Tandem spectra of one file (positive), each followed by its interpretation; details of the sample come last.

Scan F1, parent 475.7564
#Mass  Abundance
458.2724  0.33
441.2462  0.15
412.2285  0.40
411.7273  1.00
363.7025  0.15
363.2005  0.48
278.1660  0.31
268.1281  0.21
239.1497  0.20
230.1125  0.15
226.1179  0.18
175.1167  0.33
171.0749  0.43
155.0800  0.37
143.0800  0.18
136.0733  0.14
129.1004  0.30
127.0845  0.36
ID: Low-mass fragments fit 143.0800 C6H11N2O2+. No formula scored well. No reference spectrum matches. Observed at 3.7 min.

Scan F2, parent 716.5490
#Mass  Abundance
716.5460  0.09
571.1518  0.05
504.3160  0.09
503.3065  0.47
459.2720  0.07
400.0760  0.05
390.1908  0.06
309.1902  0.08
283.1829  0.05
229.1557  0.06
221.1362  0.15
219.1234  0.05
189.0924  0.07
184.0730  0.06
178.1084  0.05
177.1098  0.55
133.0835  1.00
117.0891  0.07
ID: Ion formula probably C36H78NO12+. A better scan would help confirm this. Observed at 9.7 min.

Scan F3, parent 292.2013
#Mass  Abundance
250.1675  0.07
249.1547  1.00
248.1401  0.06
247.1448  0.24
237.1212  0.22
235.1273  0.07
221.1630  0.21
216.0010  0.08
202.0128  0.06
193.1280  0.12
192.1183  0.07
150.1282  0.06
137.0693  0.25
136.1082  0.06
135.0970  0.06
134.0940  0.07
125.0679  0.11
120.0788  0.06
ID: Low-mass fragments fit 120.0788 C8H10N+. No formula scored well. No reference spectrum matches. Observed at 10.8 min.

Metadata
Organism: Staphylococcus aureus
Acquired on: maXis
Sample: setting: anaerobic culture; strain: JE2; medium: BHI liquid medium; treatment: monoculture; method: C18 reversed phase, ESI positive, maXis Q-TOF; material: culture supernatant XAD16 extract
Project: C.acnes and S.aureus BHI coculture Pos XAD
